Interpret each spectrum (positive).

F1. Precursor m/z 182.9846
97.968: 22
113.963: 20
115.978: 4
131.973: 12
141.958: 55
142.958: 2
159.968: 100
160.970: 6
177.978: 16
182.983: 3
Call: Reads as inorganic or metal-containing ion. (p = 0.80). RT = 893 s

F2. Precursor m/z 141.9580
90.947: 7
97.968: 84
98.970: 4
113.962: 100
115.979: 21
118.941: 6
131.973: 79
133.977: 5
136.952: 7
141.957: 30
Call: Reads as inorganic or metal-containing ion. (p = 0.80). RT = 893 s

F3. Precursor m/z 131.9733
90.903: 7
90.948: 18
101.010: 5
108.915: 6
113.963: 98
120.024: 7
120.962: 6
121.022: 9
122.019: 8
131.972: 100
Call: Reads as inorganic or metal-containing ion. (p = 0.80). RT = 894 s

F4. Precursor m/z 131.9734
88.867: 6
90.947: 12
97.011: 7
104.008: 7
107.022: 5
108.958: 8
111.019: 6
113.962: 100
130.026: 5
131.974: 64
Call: Reads as inorganic or metal-containing ion. (p = 0.80). RT = 891 s

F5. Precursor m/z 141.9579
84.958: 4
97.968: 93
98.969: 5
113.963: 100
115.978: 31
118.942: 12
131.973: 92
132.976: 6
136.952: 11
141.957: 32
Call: Reads as inorganic or metal-containing ion. (p = 0.80). RT = 891 s

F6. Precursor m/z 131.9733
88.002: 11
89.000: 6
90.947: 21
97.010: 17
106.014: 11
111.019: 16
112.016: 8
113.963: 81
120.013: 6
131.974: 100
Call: Reads as inorganic or metal-containing ion. (p = 0.80). RT = 896 s

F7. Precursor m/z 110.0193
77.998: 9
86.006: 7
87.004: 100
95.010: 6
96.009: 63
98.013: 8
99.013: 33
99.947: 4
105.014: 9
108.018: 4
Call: Probably not a sample metabolite as such: magnesium adduct ion, MgC2H7O2Na+. (p = 0.81). RT = 892 s

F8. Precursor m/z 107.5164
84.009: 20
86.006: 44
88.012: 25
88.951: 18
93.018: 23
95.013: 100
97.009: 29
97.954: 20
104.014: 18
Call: No annotation. RT = 893 s

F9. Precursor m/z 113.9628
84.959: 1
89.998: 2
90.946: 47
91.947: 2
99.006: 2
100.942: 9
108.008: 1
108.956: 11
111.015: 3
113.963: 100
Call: Reads as inorganic or metal-containing ion. A better scan would help confirm this. (p = 0.76). RT = 891 s

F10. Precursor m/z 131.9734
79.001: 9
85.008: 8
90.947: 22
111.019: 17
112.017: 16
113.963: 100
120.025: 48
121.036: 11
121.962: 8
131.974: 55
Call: Reads as inorganic or metal-containing ion. (p = 0.80). RT = 890 s

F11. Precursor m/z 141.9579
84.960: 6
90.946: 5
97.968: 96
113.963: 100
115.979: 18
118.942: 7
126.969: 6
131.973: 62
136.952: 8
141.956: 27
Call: Reads as inorganic or metal-containing ion. (p = 0.80). RT = 894 s

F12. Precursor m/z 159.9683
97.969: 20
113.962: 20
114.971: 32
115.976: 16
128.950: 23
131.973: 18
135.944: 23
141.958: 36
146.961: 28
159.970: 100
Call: Reads as inorganic or metal-containing ion. (p = 0.80). RT = 896 s

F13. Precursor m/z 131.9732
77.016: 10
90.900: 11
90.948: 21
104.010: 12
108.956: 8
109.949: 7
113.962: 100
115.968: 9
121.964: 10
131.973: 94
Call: Reads as inorganic or metal-containing ion. (p = 0.80). RT = 895 s

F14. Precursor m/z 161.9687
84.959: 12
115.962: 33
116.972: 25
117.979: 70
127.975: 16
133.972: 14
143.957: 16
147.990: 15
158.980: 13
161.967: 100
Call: Reads as inorganic or metal-containing ion. A better scan would help confirm this. (p = 0.78). RT = 887 s

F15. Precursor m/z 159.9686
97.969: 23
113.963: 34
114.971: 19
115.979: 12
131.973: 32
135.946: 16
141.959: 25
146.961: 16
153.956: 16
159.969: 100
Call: Reads as inorganic or metal-containing ion. (p = 0.80). RT = 889 s

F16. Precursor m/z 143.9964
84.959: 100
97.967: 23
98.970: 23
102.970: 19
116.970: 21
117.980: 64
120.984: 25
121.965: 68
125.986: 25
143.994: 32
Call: Reads as inorganic or metal-containing ion. (p = 0.80). RT = 890 s

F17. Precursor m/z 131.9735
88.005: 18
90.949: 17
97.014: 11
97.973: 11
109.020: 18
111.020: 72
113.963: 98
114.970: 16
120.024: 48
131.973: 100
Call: Probably not a sample metabolite as such: iron adduct ion, FeC2H6NO2+. A better scan would help confirm this. (p = 0.92). RT = 889 s

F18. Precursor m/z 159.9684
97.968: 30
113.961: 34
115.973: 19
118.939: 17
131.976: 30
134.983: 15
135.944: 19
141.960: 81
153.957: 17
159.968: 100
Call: Reads as inorganic or metal-containing ion. A better scan would help confirm this. (p = 0.78). RT = 888 s

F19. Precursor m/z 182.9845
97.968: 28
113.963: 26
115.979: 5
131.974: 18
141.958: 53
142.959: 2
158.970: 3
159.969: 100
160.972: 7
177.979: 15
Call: Reads as inorganic or metal-containing ion. (p = 0.80). RT = 890 s

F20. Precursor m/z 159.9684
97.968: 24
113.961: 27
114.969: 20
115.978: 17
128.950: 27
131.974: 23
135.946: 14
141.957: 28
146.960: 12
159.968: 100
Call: Reads as inorganic or metal-containing ion. (p = 0.80). RT = 891 s

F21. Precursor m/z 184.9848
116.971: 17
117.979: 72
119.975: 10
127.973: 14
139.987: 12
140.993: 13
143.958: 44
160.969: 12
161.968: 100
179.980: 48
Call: Reads as inorganic or metal-containing ion. (p = 0.80). RT = 887 s

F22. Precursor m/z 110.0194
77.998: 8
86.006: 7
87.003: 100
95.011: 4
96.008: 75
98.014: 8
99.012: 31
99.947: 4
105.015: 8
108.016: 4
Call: Probably not a sample metabolite as such: magnesium adduct ion, MgC2H7O2Na+. (p = 0.81). RT = 893 s

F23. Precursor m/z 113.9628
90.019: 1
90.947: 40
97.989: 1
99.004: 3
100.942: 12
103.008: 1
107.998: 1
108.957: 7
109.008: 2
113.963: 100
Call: Reads as inorganic or metal-containing ion. A better scan would help confirm this. (p = 0.77). RT = 890 s

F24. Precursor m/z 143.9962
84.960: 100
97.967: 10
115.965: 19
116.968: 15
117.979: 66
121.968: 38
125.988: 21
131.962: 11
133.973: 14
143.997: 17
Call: Reads as inorganic or metal-containing ion. (p = 0.80). RT = 888 s

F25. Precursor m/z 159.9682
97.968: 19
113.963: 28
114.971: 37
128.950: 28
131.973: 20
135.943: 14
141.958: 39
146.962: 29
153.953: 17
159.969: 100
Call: Reads as inorganic or metal-containing ion. (p = 0.80). RT = 895 s

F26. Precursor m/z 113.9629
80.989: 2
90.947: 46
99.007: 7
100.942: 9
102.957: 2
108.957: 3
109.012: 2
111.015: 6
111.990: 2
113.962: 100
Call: Reads as inorganic or metal-containing ion. (p = 0.80). RT = 889 s

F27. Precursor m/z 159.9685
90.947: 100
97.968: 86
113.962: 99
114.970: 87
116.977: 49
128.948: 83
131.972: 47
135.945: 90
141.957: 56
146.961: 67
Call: Reads as inorganic or metal-containing ion. (p = 0.80). RT = 897 s

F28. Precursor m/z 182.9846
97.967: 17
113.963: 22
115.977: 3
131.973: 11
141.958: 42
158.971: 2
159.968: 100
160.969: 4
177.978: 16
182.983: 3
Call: Reads as inorganic or metal-containing ion. (p = 0.80). RT = 891 s

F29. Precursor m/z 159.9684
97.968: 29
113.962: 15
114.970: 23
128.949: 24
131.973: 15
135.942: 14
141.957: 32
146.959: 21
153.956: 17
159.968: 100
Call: Reads as inorganic or metal-containing ion. (p = 0.80). RT = 894 s

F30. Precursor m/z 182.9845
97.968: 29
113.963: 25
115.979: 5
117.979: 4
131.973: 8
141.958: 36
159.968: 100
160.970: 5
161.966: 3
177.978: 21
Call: Reads as inorganic or metal-containing ion. (p = 0.80). RT = 889 s

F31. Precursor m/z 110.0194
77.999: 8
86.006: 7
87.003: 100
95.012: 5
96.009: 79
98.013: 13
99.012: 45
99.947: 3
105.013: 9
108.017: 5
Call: Probably not a sample metabolite as such: magnesium adduct ion, MgC2H7O2Na+. (p = 0.81). RT = 891 s

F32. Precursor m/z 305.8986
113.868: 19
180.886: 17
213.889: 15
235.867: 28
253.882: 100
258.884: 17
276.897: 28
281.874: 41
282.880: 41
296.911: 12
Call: Reads as inorganic or metal-containing ion. A better scan would help confirm this. (p = 0.77). RT = 897 s

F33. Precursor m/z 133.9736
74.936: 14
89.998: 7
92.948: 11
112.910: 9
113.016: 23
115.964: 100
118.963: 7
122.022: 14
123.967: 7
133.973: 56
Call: Reads as inorganic or metal-containing ion. A better scan would help confirm this. (p = 0.78). RT = 887 s

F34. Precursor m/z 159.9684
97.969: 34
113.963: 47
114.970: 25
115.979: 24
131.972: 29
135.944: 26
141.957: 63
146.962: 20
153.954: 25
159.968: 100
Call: Reads as inorganic or metal-containing ion. (p = 0.80). RT = 892 s

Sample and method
Source: Mus musculus
Instrument: Bruker impact HD (Q-TOF)
Preparation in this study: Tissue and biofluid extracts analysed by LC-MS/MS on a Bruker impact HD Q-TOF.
Time: embryonic day 17.5
Dataset: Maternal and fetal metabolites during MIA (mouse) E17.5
